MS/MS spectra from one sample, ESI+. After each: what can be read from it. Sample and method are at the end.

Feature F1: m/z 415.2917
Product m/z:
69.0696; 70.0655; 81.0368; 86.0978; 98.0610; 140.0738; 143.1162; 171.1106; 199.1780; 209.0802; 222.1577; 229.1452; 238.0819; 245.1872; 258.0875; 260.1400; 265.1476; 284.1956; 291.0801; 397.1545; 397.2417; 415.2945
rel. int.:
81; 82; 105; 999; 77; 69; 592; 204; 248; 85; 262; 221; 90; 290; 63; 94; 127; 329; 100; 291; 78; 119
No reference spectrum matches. No confident formula. Small ions: 98.0610 C5H8NO+, 70.0655 C4H8N+, 69.0696 C5H9+. Eluted at 13.9 min.

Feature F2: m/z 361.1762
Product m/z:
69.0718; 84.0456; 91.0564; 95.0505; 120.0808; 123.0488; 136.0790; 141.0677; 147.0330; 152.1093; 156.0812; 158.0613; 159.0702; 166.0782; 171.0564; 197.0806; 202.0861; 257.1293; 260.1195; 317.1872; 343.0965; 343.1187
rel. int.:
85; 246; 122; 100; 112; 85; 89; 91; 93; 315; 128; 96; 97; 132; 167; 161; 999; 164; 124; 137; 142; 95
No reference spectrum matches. No confident formula. Precursor loses CO2 to 317.1872. Small ions: 156.0812 C11H10N+, 120.0808 C8H10N+, 84.0456 C4H6NO+. Possible markers: 84.0456 (glutamate or glutamine fragment). Eluted at 13.7 min.

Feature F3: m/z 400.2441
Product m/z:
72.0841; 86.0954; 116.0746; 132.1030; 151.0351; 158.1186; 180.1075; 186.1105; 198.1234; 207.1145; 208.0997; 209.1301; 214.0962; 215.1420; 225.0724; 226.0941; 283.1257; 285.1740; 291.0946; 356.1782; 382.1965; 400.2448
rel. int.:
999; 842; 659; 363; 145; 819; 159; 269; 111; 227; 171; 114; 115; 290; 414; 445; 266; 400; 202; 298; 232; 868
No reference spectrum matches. No confident formula. Small ions: 158.1186 C8H16NO2+, 132.1030 C6H14NO2+, 86.0954 C5H12N+. Possible markers: 86.0954 (leucine or isoleucine immonium). Eluted at 13.6 min.

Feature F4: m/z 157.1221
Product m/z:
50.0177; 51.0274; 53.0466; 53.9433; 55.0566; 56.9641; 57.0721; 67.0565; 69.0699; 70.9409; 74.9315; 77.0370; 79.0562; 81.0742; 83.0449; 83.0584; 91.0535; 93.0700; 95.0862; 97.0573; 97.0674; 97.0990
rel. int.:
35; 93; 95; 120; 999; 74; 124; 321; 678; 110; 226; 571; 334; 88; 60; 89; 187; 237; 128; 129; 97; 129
Composition C9H17O2+; not identified further. A better scan would help confirm this. Some main peaks are unassigned, so the spectrum may be mixed. Eluted at 13.6 min.

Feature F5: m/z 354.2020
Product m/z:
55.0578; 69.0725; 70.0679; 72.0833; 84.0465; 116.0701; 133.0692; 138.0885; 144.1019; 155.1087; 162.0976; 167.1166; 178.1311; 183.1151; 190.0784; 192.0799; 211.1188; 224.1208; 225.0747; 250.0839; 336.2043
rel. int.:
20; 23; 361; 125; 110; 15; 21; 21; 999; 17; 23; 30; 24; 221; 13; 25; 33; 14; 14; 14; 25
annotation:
-; -; -; -; -; -; -; -; C7H14NO2+; -; -; -; -; -; -; -; -; -; -; -; -
Tentative composition C17H28N3O5+. This spectrum alone may not be enough to confirm it. Eluted at 13.5 min.

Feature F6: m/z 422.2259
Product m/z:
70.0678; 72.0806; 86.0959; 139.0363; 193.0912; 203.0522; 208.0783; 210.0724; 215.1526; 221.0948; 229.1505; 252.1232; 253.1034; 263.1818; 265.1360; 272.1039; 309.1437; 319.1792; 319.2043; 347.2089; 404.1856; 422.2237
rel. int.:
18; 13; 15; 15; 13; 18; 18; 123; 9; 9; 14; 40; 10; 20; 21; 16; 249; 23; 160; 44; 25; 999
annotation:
-; C4H10N+; C5H12N+; C5H8NaO3+; -; C6H12NaO6+; -; C5H12N3O6+; -; -; -; C13H18NO4+; -; -; -; -; -; -; C18H27N2O3+; C18H30NNaO4+•; -; C19H33N3NaO6+ (precursor)
Tentative composition C19H33N3NaO6+. Eluted at 13.8 min.

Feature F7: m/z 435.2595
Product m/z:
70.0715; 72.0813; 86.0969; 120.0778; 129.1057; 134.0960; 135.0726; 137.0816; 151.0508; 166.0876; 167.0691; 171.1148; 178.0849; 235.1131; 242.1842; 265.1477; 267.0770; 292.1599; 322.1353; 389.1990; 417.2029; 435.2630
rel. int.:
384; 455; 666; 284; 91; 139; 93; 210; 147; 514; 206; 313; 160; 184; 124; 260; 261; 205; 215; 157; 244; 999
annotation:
-; C4H10N+; C5H12N+; C3H10N3O2+; -; C9H12N+; -; -; C7H7N2O2+; C9H12NO2+; C7H9N3O2+•; -; -; C17H15O+; -; -; -; -; -; -; -; C22H35N4O5+ (precursor)
Tentative composition C22H35N4O5+. Eluted at 13.5 min.

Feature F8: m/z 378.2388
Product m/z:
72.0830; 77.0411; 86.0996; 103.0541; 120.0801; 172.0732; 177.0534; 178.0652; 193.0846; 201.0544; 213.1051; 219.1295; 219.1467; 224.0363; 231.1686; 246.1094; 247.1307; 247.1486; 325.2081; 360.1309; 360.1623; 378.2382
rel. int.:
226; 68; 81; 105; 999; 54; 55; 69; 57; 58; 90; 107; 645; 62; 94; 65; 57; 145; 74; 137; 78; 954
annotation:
-; -; -; C8H7+; C8H10N+; -; -; C13H8N+; -; C12H9O3+; -; -; -; -; -; -; -; C19H19+; -; -; -; C20H32N3O4+ (precursor)
Likely formula C20H31N3O4 ([M+H]+, ion C20H32N3O4+). Eluted at 13.5 min.
Structure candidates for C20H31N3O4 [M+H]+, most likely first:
- Phe-Val-Leu, CC(C)CC(NC(=O)C(NC(=O)C(N)Cc1ccccc1)C(C)C)C(=O)O (0.15)
- Phe-Val-Ile, CCC(C)C(NC(=O)C(NC(=O)C(N)Cc1ccccc1)C(C)C)C(=O)O (0.08)
- not listed (0.77)

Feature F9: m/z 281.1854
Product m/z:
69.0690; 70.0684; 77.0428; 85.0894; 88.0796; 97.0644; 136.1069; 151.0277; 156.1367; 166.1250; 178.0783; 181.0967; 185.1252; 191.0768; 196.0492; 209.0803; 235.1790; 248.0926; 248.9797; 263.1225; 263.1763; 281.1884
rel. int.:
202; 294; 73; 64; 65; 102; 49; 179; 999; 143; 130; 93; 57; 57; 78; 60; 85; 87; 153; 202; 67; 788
Likely formula C15H24N2O3 ([M+H]+, ion C15H25N2O3+). Some main peaks are unassigned, so the spectrum may be mixed. Eluted at 13.8 min.

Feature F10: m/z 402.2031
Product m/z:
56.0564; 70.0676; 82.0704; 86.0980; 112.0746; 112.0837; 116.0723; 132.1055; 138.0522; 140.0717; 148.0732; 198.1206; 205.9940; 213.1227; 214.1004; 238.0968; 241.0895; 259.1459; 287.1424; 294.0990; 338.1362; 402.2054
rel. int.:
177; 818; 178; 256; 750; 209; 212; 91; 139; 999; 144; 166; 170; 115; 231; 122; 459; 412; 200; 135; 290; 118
Tentative composition C21H28N3O5+. A better scan would help confirm this. Eluted at 13.7 min.

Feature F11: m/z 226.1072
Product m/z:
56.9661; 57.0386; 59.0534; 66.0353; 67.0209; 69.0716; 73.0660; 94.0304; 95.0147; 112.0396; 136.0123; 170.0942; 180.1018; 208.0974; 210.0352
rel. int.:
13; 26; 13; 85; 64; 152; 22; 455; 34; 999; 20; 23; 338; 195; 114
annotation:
-; -; -; -; -; -; -; -; -; C5H6NO2+; -; -; C10H14NO2+ loss of CH2O2; C11H14NO3+ loss of H2O; -
Likely formula C11H15NO4 ([M+H]+, ion C11H16NO4+). A better scan would help confirm this. Eluted at 13.6 min.

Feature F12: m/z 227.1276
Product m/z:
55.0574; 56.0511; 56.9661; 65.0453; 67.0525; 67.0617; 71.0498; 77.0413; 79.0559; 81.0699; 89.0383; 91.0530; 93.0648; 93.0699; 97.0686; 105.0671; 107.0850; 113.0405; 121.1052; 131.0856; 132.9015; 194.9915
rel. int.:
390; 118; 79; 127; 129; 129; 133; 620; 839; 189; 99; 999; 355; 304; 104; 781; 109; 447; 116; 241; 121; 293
Tentative composition C12H19O4+. Some main peaks are unassigned, so the spectrum may be mixed. Eluted at 13.8 min.

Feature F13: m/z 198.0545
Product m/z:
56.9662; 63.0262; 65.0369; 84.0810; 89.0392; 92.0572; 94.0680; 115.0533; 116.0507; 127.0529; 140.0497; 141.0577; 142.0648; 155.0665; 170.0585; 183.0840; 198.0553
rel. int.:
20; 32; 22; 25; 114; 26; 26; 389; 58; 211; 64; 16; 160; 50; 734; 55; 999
Tentative composition C12H8NO2+. This spectrum alone may not be enough to confirm it. Eluted at 13.5 min.

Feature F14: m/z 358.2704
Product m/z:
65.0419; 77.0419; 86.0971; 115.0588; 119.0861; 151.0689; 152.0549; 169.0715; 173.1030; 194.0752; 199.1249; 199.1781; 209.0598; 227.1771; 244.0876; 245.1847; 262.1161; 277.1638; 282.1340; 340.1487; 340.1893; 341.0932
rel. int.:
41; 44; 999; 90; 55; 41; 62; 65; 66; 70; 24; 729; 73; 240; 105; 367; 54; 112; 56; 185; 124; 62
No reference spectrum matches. No confident formula. Small ions: 119.0861 C9H11+, 86.0971 C5H12N+. Possible markers: 86.0971 (leucine or isoleucine immonium). Eluted at 13.8 min.

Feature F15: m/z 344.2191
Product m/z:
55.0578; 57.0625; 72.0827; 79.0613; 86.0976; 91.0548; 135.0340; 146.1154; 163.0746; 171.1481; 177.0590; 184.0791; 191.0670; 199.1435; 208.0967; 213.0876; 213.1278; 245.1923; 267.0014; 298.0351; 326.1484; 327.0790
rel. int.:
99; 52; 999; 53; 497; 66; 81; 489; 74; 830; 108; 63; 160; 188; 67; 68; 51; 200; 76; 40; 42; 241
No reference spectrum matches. No confident formula. Small ions: 91.0548 C7H7+, 86.0976 C5H12N+. Possible markers: 86.0976 (leucine or isoleucine immonium). Eluted at 13.9 min.

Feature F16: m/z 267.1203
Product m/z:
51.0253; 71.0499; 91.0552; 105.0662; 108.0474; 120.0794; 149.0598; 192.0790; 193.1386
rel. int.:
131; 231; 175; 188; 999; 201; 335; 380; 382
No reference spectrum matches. No confident formula. Small ions: 91.0552 C7H7+, 71.0499 C4H7O+. Possible markers: 91.0552 (benzyl or tropylium). Eluted at 13.6 min.

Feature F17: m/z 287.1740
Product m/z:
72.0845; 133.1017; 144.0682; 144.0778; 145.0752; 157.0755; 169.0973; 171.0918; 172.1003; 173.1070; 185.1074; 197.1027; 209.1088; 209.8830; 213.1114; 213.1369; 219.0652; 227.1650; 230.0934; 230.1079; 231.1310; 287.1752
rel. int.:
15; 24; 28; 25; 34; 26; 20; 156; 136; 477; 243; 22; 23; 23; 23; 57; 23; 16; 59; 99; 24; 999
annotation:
-; C10H13+; -; -; C9H9N2+; C10H9N2+; C8H13N2O2+; C11H11N2+; C11H12N2+•; C11H13N2+; C12H13N2+; -; C14H13N2+ loss of C3H10O2; -; -; -; -; -; -; -; -; C17H23N2O2+ (precursor)
Likely formula C17H22N2O2 ([M+H]+, ion C17H23N2O2+). Eluted at 13.7 min.

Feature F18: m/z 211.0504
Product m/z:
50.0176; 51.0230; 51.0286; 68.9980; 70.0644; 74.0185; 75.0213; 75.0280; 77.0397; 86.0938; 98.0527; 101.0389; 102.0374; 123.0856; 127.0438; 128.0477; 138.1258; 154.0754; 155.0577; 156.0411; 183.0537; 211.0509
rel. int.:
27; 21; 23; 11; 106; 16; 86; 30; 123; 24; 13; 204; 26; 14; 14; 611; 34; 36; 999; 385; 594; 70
Composition C12H7N2O2+; not identified further. Another ion of the same compound would help confirm this. Some main peaks are unassigned, so the spectrum may be mixed. Eluted at 13.9 min.

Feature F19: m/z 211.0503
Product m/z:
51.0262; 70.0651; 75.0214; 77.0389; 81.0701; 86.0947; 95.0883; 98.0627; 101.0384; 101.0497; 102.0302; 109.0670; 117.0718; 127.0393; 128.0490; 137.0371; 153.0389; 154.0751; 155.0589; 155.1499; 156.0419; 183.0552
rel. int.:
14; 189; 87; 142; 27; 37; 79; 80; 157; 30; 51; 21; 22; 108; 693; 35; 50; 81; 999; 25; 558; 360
Composition C12H7N2O2+; not identified further. Another ion of the same compound would help confirm this. Eluted at 13.9 min.

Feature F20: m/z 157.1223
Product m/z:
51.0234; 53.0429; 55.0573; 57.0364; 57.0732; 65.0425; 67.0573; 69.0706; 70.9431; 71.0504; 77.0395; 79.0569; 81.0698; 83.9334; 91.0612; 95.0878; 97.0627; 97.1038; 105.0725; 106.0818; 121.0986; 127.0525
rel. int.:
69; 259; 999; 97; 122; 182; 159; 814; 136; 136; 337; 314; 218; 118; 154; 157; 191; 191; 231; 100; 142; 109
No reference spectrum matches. No confident formula. Small ions: 81.0698 C6H9+, 71.0504 C4H7O+, 69.0706 C5H9+. Eluted at 13.6 min.

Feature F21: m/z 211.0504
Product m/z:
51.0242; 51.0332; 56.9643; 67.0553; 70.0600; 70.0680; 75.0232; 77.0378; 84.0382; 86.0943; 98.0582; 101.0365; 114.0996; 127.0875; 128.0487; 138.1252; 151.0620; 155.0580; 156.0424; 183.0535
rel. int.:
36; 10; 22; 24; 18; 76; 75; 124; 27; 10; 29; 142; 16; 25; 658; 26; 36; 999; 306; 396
Composition C12H7N2O2+; not identified further. Another ion of the same compound would help confirm this. Some main peaks are unassigned, so the spectrum may be mixed. Eluted at 13.8 min.

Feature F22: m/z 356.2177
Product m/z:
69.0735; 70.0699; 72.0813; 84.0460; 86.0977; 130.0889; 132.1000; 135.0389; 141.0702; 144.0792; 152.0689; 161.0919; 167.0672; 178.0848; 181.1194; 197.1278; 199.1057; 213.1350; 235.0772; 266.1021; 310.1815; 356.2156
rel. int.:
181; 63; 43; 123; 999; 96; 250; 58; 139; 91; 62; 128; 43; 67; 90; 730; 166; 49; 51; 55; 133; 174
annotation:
-; -; C4H10N+; -; C5H12N+; -; -; -; C11H9+; -; -; C6H13N2O3+; C4H11N2O5+; -; C6H17N2O4+; C10H17N2O2+; -; -; -; -; -; C17H30N3O5+ (precursor)
Tentative composition C17H30N3O5+. Eluted at 13.6 min.

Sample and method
Source given for the study: vinegar
Acquired on: Agilent 5977B,  TripleTOF5600
Material: commercial vinegar
Project: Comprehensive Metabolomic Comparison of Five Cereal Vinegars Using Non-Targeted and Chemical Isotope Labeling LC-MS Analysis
Tags: GC-MS, LC-MS
MassIVE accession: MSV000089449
